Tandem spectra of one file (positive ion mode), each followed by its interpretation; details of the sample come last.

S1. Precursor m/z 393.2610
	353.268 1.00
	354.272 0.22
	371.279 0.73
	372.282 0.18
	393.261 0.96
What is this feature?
Tentative composition C21H38NaO5+. Another ion of the same compound would help confirm this.

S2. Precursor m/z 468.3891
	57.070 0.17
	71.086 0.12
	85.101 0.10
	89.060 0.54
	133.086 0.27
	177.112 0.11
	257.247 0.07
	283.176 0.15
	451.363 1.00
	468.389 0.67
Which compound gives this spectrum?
Tentatively Hexaethylene glycol monododecyl ether, CCCCCCCCCCCCOCCOCCOCCOCCOCCOCCO or a related isomer (C24H50O7, [M+NH4]+).
Chance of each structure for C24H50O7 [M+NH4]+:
66% Hexaethylene glycol monododecyl ether, CCCCCCCCCCCCOCCOCCOCCOCCOCCOCCO
34% not listed
Peak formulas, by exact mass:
57.070 = C4H9+
71.086 = C5H11+
85.101 = C6H13+
257.247 = C16H33O2+
283.176 = C12H27O7+
451.363 = C24H51O7+
468.389 = C24H54NO7+ (precursor)

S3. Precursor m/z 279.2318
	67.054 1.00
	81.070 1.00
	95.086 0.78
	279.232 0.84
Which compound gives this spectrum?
Ion C18H31O2+, likely [M+H]+ of C18H30O2; structure open.
Peak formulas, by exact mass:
67.054 = C5H7+
81.070 = C6H9+
95.086 = C7H11+
279.232 = C18H31O2+ (precursor)

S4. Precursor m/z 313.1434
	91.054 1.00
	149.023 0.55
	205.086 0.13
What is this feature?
Likely Benzyl butyl phthalate, CCCCOC(=O)c1ccccc1C(=O)OCc1ccccc1 or a close isomer (C19H20O4, [M+H]+). Likely class: Benzene and substituted derivatives.
Chance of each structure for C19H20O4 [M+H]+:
90% Benzyl butyl phthalate, CCCCOC(=O)c1ccccc1C(=O)OCc1ccccc1
10% not listed
Peak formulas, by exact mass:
91.054 = C7H7+
149.023 = C8H5O3+
205.086 = C12H13O3+

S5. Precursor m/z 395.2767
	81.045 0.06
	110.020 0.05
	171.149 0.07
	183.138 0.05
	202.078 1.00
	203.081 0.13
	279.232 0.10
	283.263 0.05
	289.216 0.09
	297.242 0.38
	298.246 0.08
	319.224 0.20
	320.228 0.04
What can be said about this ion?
Small ions: 171.149 C9H19N2O+, 81.045 C4H5N2+. Formula: undetermined. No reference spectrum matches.

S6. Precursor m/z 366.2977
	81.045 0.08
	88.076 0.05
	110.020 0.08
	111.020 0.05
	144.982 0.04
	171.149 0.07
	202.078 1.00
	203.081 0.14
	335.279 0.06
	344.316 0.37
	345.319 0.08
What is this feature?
Ion formula C20H41NNaO3+; adduct and structure open. Another ion of the same compound would help confirm this. Much of the strong signal is not assigned to this ion.

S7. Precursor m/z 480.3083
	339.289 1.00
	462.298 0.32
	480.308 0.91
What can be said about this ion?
Tentatively the lipid LPE 18:1 (C23H46NO7P, [M+H]+).
Peak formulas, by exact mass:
339.289 = C21H39O3+
462.298 = C23H45NO6P+
480.308 = C23H47NO7P+ (precursor)

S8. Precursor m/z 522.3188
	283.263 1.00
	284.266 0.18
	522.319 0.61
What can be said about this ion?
Ion formula C25H49NO8P+; adduct and structure open. This scan alone may not settle the call.
Peak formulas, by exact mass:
283.263 = C18H35O2+
522.319 = C25H49NO8P+ (precursor)

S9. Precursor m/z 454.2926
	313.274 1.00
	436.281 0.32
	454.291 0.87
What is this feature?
Tentatively the lipid LPE 16:0 (C21H44NO7P, [M+H]+). This scan alone may not settle the call.
Peak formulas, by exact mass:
313.274 = C19H37O3+
436.281 = C21H43NO6P+
454.291 = C21H45NO7P+ (precursor)

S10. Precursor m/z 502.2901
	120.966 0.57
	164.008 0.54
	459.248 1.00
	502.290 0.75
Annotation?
Probably LPE 18:1, C23H46NO7P, as [M+Na]+.
Peak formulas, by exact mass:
164.008 = C2H8NNaO4P+
459.248 = C21H41NaO7P+
502.290 = C23H46NNaO7P+ (precursor)

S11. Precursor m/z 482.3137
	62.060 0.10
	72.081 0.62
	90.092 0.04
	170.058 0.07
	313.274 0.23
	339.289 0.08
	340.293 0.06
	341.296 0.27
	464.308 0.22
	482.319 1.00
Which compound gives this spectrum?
Precursor loses C2H8NO4P to 341.296. Small ions: 90.092 C4H12NO+, 72.081 C4H10N+, 62.060 C2H8NO+. Formula: undetermined. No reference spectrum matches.

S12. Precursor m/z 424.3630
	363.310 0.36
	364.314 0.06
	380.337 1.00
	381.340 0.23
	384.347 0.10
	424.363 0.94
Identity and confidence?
Ion formula C22H50NO6+; adduct and structure open. This scan alone may not settle the call.

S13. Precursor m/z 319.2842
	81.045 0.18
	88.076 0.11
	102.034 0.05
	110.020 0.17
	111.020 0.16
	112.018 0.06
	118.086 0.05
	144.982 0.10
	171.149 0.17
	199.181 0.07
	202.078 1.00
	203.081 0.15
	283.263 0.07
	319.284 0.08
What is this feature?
Small ions: 88.076 C4H10NO+, 81.045 C4H5N2+. Formula: undetermined. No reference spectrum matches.

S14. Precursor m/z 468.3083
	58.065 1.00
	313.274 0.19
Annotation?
Ion formula C22H47NO7P+; adduct and structure open.
Peak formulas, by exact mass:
58.065 = C3H8N+
313.274 = C19H37O3+

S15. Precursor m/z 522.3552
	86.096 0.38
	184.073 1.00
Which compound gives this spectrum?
Ion formula C26H53NO7P+; adduct and structure open. Likely class: Glycerophospholipids.
Peak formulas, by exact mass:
86.096 = C5H12N+
184.073 = C5H15NO4P+

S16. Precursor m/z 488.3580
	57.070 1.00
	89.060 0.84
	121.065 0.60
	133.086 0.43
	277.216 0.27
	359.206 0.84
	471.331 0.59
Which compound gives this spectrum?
Likely CC(C)(C)CC(C)(C)c1ccc(OCCOCCOCCOCCOCCOCCO)cc1 (C26H46O7, [M+NH4]+). Likely class: Benzene and substituted derivatives.
Chance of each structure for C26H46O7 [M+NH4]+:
76% CC(C)(C)CC(C)(C)c1ccc(OCCOCCOCCOCCOCCOCCO)cc1
24% not listed
Peak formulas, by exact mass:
57.070 = C4H9+ (*C(C)(C)C)
121.065 = C8H9O+
359.206 = C18H31O7+ (*c1ccc(OCCOCCOCCOCCOCCOCCO)cc1)
471.331 = C26H47O7+

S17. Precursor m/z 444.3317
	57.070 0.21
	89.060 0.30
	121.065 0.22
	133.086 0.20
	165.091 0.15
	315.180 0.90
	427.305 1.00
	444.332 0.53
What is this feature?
Likely CC(C)(C)CC(C)(C)c1ccc(OCCOCCOCCOCCOCCO)cc1 (C24H42O6, [M+NH4]+).
Chance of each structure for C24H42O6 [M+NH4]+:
76% CC(C)(C)CC(C)(C)c1ccc(OCCOCCOCCOCCOCCO)cc1
24% not listed
Peak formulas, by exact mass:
57.070 = C4H9+ (*C(C)(C)C)
121.065 = C8H9O+
165.091 = C10H13O2+
315.180 = C16H27O6+ (*c1ccc(OCCOCCOCCOCCOCCO)cc1)
427.305 = C24H43O6+
444.332 = C24H46NO6+ (precursor)

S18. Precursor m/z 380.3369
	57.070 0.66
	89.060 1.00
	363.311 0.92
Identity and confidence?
Tentatively 3,6,9,12-Tetraoxatetracosan-1-ol, CCCCCCCCCCCCOCCOCCOCCOCCO or a related isomer (C20H42O5, [M+NH4]+).
Chance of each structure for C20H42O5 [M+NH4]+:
54% 3,6,9,12-Tetraoxatetracosan-1-ol, CCCCCCCCCCCCOCCOCCOCCOCCO
46% not listed
Peak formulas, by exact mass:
57.070 = C4H9+
363.311 = C20H43O5+

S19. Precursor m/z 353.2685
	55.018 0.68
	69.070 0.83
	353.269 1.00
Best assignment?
Tentative composition C21H37O4+. This scan alone may not settle the call.
Peak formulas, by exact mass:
55.018 = C3H3O+
69.070 = C5H9+
353.269 = C21H37O4+ (precursor)

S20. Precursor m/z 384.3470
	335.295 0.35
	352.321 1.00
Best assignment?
Ion formula C23H46NO3+; adduct and structure open.
Chance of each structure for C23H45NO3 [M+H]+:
11% Serinolamide A, CCCCCCCCCCCCCC=CCCC(=O)N(C)C(CO)COC
4% methyl 4-(octadecylamino)-4-oxobutanoate, CCCCCCCCCCCCCCCCCCNC(=O)CCC(=O)OC
85% not listed
Peak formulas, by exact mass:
335.295 = C22H39O2+
352.321 = C22H42NO2+

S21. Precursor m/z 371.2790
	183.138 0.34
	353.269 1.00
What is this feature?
Ion formula C21H39O5+; adduct and structure open.
Peak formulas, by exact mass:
183.138 = C11H19O2+
353.269 = C21H37O4+

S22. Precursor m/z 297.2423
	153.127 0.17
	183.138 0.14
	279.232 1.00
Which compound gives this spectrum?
Ion C18H33O3+, likely [M+H]+ of C18H32O3; structure open.
Peak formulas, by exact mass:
153.127 = C10H17O+
183.138 = C11H19O2+
279.232 = C18H31O2+

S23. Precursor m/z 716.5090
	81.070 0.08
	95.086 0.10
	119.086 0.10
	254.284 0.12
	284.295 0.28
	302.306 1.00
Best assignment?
Tentative formulas, best first: C42H70NO8+, score 0.84. The first would be C42H69NO8 as [M+H]+. Under C42H70NO8+: assigned ions: 302.306 C18H40NO2+, 284.295 C18H38NO+, 254.284 C17H36N+, 119.086 C9H11+, 95.086 C7H11+, 81.070 C6H9+. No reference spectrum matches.

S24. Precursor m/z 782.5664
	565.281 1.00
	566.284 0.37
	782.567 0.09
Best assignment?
Tentative composition C42H82NNaO8P+. This scan alone may not settle the call. Much of the strong signal is not assigned to this ion.

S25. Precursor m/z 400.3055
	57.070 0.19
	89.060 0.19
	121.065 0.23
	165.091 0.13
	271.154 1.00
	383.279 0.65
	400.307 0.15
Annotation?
[M+NH4]+ of C22H38O5; best candidate, uncertain: Triton X-45(n=4), CC(C)(C)CC(C)(C)c1ccc(OCCOCCOCCOCCO)cc1.
Chance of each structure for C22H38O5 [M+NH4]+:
69% Triton X-45(n=4), CC(C)(C)CC(C)(C)c1ccc(OCCOCCOCCOCCO)cc1
3% CCCCCC(C)(C)c1ccc(OCCOCCOCCOCCO)cc1
28% not listed
Peak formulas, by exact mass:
57.070 = C4H9+
121.065 = C8H9O+
165.091 = C10H13O2+
271.154 = C14H23O5+
383.279 = C22H39O5+
400.307 = C22H42NO5+ (precursor)

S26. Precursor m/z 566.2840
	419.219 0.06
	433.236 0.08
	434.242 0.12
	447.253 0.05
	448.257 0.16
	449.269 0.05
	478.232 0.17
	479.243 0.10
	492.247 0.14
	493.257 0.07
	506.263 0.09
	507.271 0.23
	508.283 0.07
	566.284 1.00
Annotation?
Precursor loses C2H4O2 to 506.263, C5H8O4 to 434.242. Formula: undetermined. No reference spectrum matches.

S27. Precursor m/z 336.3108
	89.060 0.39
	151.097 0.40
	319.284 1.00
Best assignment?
Tentatively Triethylene Glycol Monododecyl Ether, CCCCCCCCCCCCOCCOCCOCCO or a related isomer (C18H38O4, [M+NH4]+). Likely class: Organooxygen compounds.
Chance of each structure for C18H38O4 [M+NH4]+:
65% Triethylene Glycol Monododecyl Ether, CCCCCCCCCCCCOCCOCCOCCO
7% 2-[2-[2-(10-methylundecoxy)ethoxy]ethoxy]ethanol, CC(C)CCCCCCCCCOCCOCCOCCO
4% 2-[2-[2-(3-methylundecoxy)ethoxy]ethoxy]ethanol, CCCCCCCCC(C)CCOCCOCCOCCO
4% 2-[2-[2-(9-methylundecoxy)ethoxy]ethoxy]ethanol, CCC(C)CCCCCCCCOCCOCCOCCO
20% not listed
Peak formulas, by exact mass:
151.097 = C6H15O4+
319.284 = C18H39O4+

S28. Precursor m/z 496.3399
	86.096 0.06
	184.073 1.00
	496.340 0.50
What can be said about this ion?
Ion formula C24H51NO7P+; adduct and structure open. Likely class: Glycerophospholipids.
Peak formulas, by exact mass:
86.096 = C5H12N+
184.073 = C5H15NO4P+
496.340 = C24H51NO7P+ (precursor)

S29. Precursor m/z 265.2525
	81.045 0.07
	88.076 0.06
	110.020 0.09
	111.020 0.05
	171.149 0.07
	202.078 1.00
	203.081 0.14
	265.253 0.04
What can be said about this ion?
Formula: undetermined. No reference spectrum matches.
